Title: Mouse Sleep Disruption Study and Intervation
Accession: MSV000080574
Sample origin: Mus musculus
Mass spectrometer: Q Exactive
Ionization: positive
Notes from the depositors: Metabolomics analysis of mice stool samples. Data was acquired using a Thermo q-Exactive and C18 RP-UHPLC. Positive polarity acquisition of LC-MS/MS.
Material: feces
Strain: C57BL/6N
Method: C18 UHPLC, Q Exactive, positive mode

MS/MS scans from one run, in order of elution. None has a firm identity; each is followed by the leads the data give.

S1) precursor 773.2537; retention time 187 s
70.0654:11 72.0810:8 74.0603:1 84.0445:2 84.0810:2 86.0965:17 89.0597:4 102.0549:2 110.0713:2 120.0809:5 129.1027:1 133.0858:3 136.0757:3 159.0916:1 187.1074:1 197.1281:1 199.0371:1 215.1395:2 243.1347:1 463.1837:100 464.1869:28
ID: Small ions: 86.0965 C5H12N+, 72.0810 C4H10N+, 70.0654 C4H8N+. Commonly read as 86.0965 (leucine or isoleucine immonium), though other structures fit.

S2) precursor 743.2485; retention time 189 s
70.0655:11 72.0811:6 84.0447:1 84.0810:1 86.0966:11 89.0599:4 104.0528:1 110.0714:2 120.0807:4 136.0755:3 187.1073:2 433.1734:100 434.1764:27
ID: Small ions: 86.0966 C5H12N+, 72.0811 C4H10N+, 70.0655 C4H8N+.

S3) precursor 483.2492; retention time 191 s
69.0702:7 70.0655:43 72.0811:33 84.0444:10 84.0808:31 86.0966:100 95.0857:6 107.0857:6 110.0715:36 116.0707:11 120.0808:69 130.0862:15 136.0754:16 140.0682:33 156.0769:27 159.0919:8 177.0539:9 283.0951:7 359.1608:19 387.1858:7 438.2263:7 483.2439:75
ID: Small ions: 116.0707 C5H10NO2+, 107.0857 C8H11+, 95.0857 C7H11+, 86.0966 C5H12N+, 84.0808 C5H10N+, 84.0444 C4H6NO+, 72.0811 C4H10N+, 70.0655 C4H8N+, 69.0702 C5H9+. Commonly read as 86.0966 (leucine or isoleucine immonium), 84.0808 (lysine or pipecolate immonium), 70.0655 (proline immonium), though other structures fit. Ranked ion formulas (unconfirmed): C27H35N2O6+, score 0.26.

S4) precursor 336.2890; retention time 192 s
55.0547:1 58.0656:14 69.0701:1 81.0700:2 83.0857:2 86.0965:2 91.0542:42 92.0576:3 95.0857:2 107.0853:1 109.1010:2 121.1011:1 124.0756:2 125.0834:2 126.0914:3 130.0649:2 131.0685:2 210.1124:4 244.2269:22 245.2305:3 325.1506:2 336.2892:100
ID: Ion C21H38NO2+, likely [M]+ of C21H38NO2; structure open.
Possible structures for C21H38NO2 [M]+ (probability): C[N+](C)(CCCCCCCCCCC(O)CO)Cc1ccccc1 (in silico) (0.17); none of these (0.83)
Assigned peaks: 58.0656 C3H8N+; 81.0700 C6H9+; 83.0857 C6H11+; 86.0965 C5H12N+; 91.0542 C7H7+; 95.0857 C7H11+; 124.0756 C7H10NO+; 126.0914 C7H12NO+; 244.2269 C14H30NO2+ (C7H8 lost); 336.2892 C21H38NO2+ (precursor)

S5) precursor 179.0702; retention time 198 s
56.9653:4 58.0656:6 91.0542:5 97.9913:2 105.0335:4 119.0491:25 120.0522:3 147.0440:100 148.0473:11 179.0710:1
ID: Tentatively Methyl 4-hydroxycinnamate, COC(=O)C=Cc1ccc(O)cc1 (C10H10O3, [M+H]+).
Possible structures for C10H10O3 [M+H]+ (probability): Methyl 4-hydroxycinnamate, COC(=O)C=Cc1ccc(O)cc1 (0.66); methyl (2E)-3-(3-hydroxyphenyl)acrylate, COC(=O)C=Cc1cccc(O)c1 (0.04); none of these (0.30)
Assigned peaks: 91.0542 C7H7+ (C3H4O3 lost); 119.0491 C8H7O+ (C2H4O2 lost); 147.0440 C9H7O2+ (CH4O lost); 179.0710 C10H11O3+ (precursor)

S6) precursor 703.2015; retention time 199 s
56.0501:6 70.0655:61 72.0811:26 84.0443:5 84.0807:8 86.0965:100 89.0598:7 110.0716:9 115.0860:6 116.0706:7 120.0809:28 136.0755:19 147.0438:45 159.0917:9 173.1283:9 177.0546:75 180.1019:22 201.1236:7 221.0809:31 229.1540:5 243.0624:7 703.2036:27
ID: Small ions: 116.0706 C5H10NO2+, 115.0860 C5H11N2O+, 89.0598 C4H9O2+, 86.0965 C5H12N+, 84.0807 C5H10N+, 84.0443 C4H6NO+, 72.0811 C4H10N+, 70.0655 C4H8N+, 56.0501 C3H6N+. Commonly read as 86.0965 (leucine or isoleucine immonium), 70.0655 (proline immonium), though other structures fit.

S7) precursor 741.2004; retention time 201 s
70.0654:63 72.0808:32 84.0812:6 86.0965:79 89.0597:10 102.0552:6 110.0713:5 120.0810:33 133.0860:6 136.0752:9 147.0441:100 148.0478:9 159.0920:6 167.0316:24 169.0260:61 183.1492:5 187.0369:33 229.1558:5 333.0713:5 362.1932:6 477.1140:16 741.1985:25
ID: Small ions: 102.0552 C4H8NO2+, 89.0597 C4H9O2+, 86.0965 C5H12N+, 84.0812 C5H10N+, 72.0808 C4H10N+, 70.0654 C4H8N+. Commonly read as 86.0965 (leucine or isoleucine immonium), 70.0654 (proline immonium), though other structures fit.

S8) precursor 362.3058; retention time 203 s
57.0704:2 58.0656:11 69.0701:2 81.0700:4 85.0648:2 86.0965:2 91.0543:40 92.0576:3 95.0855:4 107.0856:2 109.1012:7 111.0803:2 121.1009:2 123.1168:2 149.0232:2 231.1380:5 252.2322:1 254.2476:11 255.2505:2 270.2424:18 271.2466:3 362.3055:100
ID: [M]+ of C23H40NO2; a weak lead is C[N+](C)(CCCCCCCCCCCCCC(=O)O)Cc1ccccc1 or something close to it.
Possible structures for C23H40NO2 [M]+ (probability): C[N+](C)(CCCCCCCCCCCCCC(=O)O)Cc1ccccc1 (0.23); none of these (0.77)
Assigned peaks: 57.0704 C4H9+; 58.0656 C3H8N+; 69.0701 C5H9+; 81.0700 C6H9+; 85.0648 C5H9O+; 86.0965 C5H12N+; 91.0543 C7H7+; 95.0855 C7H11+; 107.0856 C8H11+; 109.1012 C8H13+; 111.0803 C7H11O+; 121.1009 C9H13+; 123.1168 C9H15+; 254.2476 C16H32NO+; 270.2424 C16H32NO2+ (C7H8 lost); 362.3055 C23H40NO2+ (precursor)

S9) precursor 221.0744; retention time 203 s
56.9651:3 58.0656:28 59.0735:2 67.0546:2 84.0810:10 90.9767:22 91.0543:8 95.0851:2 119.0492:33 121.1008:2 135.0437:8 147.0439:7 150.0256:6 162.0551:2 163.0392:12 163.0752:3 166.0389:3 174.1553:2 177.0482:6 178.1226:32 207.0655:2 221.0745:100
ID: Small ions: 95.0851 C7H11+, 91.0543 C7H7+, 67.0546 C5H7+. Commonly read as 91.0543 (benzyl or tropylium), though other structures fit.

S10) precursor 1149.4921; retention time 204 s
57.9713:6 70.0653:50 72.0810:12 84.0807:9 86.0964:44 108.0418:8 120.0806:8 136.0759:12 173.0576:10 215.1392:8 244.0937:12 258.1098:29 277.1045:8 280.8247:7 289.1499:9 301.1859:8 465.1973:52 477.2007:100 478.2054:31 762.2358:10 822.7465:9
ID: Small ions: 86.0964 C5H12N+, 84.0807 C5H10N+, 72.0810 C4H10N+, 70.0653 C4H8N+. Commonly read as 86.0964 (leucine or isoleucine immonium), 70.0653 (proline immonium), though other structures fit.

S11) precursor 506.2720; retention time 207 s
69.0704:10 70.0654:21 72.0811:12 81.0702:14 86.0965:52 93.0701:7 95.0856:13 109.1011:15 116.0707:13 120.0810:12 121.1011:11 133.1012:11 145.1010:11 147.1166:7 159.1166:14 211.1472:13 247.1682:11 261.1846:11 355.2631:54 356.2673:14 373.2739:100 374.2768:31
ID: Small ions: 159.1166 C12H15+, 147.1166 C11H15+, 145.1010 C11H13+, 133.1012 C10H13+, 121.1011 C9H13+, 116.0707 C5H10NO2+, 109.1011 C8H13+, 95.0856 C7H11+, 93.0701 C7H9+, 86.0965 C5H12N+, 81.0702 C6H9+, 72.0811 C4H10N+, 70.0654 C4H8N+, 69.0704 C5H9+. Commonly read as 86.0965 (leucine or isoleucine immonium), 70.0654 (proline immonium), though other structures fit. Ranked ion formulas (unconfirmed): C25H41NNaO8+, score 0.12.

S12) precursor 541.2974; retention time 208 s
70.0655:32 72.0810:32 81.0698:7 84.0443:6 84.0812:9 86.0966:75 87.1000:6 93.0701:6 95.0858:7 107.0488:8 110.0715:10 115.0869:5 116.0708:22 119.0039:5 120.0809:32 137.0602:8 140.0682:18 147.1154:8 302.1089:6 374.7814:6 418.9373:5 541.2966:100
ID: Small ions: 116.0708 C5H10NO2+, 115.0869 C5H11N2O+, 95.0858 C7H11+, 93.0701 C7H9+, 86.0966 C5H12N+, 84.0812 C5H10N+, 84.0443 C4H6NO+, 81.0698 C6H9+, 72.0810 C4H10N+, 70.0655 C4H8N+. Commonly read as 86.0966 (leucine or isoleucine immonium), 70.0655 (proline immonium), though other structures fit.

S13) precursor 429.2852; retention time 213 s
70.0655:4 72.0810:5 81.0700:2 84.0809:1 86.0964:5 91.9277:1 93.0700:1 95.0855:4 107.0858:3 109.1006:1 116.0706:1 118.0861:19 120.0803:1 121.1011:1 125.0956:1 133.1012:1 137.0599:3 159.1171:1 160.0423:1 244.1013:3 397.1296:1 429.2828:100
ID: Small ions: 159.1171 C12H15+, 133.1012 C10H13+, 121.1011 C9H13+, 118.0861 C5H12NO2+, 116.0706 C5H10NO2+, 107.0858 C8H11+, 95.0855 C7H11+, 93.0700 C7H9+, 86.0964 C5H12N+, 84.0809 C5H10N+, 81.0700 C6H9+, 72.0810 C4H10N+, 70.0655 C4H8N+. Commonly read as 86.0964 (leucine or isoleucine immonium), 70.0655 (proline immonium), though other structures fit.

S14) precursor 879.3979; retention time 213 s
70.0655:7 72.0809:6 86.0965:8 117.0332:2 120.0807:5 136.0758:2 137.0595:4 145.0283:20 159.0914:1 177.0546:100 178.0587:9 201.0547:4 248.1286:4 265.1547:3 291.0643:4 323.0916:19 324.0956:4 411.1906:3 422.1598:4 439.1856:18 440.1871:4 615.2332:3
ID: Small ions: 86.0965 C5H12N+, 72.0809 C4H10N+, 70.0655 C4H8N+.

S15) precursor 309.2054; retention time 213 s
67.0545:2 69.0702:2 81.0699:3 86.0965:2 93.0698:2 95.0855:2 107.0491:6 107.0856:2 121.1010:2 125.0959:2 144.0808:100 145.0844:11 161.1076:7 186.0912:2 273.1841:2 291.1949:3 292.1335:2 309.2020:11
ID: Ion formula probably C18H29O4+. A better scan would help confirm this. Much of the strong signal is not assigned to this ion.

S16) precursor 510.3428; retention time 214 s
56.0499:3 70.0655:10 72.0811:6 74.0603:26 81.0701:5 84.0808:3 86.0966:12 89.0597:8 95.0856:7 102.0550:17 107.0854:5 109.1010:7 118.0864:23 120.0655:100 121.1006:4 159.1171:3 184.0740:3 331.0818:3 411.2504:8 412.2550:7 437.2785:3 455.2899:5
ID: Ranked ion formulas (unconfirmed): C28H48NO7+, score 0.52. Under C28H48NO7+: fragment formulas: 411.2504 C26H35O4+, 118.0864 C5H12NO2+, 109.1010 C8H13+, 107.0854 C8H11+, 102.0550 C4H8NO2+, 95.0856 C7H11+, 86.0966 C5H12N+, 81.0701 C6H9+, 74.0603 C3H8NO+, 72.0811 C4H10N+, 70.0655 C4H8N+. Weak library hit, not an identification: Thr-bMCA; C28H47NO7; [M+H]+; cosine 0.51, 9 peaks. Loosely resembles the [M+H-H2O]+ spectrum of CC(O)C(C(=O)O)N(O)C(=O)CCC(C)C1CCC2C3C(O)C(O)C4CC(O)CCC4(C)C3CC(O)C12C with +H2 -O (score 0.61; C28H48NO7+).

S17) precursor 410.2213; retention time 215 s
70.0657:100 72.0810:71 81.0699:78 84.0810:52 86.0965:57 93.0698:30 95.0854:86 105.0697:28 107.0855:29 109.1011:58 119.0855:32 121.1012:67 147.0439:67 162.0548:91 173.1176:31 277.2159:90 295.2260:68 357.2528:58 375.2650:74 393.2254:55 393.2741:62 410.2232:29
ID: Small ions: 121.1012 C9H13+, 119.0855 C9H11+, 109.1011 C8H13+, 107.0855 C8H11+, 105.0697 C8H9+, 95.0854 C7H11+, 93.0698 C7H9+, 86.0965 C5H12N+, 84.0810 C5H10N+, 81.0699 C6H9+, 72.0810 C4H10N+, 70.0657 C4H8N+. Commonly read as 86.0965 (leucine or isoleucine immonium), 84.0810 (lysine or pipecolate immonium), 70.0657 (proline immonium), though other structures fit.

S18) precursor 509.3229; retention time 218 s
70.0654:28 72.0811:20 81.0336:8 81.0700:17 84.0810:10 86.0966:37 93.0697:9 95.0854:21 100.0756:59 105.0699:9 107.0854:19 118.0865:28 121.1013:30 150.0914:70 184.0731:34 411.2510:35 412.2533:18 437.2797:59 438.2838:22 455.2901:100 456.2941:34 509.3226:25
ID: Precursor loses 3 H2O to 455.2901. Small ions: 121.1013 C9H13+, 118.0865 C5H12NO2+, 107.0854 C8H11+, 105.0699 C8H9+, 95.0854 C7H11+, 93.0697 C7H9+, 86.0966 C5H12N+, 84.0810 C5H10N+, 81.0700 C6H9+, 72.0811 C4H10N+, 70.0654 C4H8N+. Commonly read as 70.0654 (proline immonium), though other structures fit. Ranked ion formulas (unconfirmed): C27H45N2O7+, score 0.17.

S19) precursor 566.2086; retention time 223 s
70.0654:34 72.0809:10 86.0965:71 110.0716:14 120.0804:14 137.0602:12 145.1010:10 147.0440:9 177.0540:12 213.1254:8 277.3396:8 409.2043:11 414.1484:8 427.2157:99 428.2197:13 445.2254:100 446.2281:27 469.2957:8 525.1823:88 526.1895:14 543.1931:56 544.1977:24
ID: Small ions: 145.1010 C11H13+, 86.0965 C5H12N+, 72.0809 C4H10N+, 70.0654 C4H8N+. Commonly read as 86.0965 (leucine or isoleucine immonium), 70.0654 (proline immonium), though other structures fit.

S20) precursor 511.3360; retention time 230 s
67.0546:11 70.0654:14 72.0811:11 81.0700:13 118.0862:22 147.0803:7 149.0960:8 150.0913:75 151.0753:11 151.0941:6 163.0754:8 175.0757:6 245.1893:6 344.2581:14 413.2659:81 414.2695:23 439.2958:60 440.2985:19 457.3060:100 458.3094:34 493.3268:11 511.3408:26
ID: Ion C27H47N2O7+, likely [M+H]+ of C27H46N2O7; structure open. A better scan would help confirm this.
Assigned peaks: 67.0546 C5H7+; 70.0654 C4H8N+; 72.0811 C4H10N+; 81.0700 C6H9+; 118.0862 C5H12NO2+; 147.0803 C10H11O+; 149.0960 C10H13O+; 150.0913 C9H12NO+; 151.0753 C9H11O2+; 163.0754 C10H11O2+; 175.0757 C11H11O2+; 245.1893 C17H25O+; 344.2581 C22H34NO2+; 439.2958 C27H39N2O3+ (H8O4 lost); 457.3060 C27H41N2O4+ (3 H2O lost); 493.3268 C27H45N2O6+ (H2O lost); 511.3408 C27H47N2O7+ (precursor)

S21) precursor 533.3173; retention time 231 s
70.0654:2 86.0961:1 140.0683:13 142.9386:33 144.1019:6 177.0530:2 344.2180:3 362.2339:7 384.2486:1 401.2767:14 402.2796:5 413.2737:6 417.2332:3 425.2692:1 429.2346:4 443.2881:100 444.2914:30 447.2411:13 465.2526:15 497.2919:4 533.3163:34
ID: Ion formula probably C27H46N2NaO7+. Another ion of the same compound would help confirm this.
Assigned peaks: 140.0683 C5H11NNaO2+; 144.1019 C7H14NO2+; 362.2339 C21H32NO4+; 401.2767 C22H38N2NaO3+; 533.3163 C27H46N2NaO7+ (precursor)

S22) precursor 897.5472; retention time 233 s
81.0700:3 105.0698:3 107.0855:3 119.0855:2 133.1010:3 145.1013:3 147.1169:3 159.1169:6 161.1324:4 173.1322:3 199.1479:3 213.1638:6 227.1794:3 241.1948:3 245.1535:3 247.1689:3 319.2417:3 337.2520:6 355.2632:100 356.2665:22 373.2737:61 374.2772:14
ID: Ion formula probably C48H78N2NaO12+. Another ion of the same compound would help confirm this.
Assigned peaks: 159.1169 C12H15+; 213.1638 C16H21+
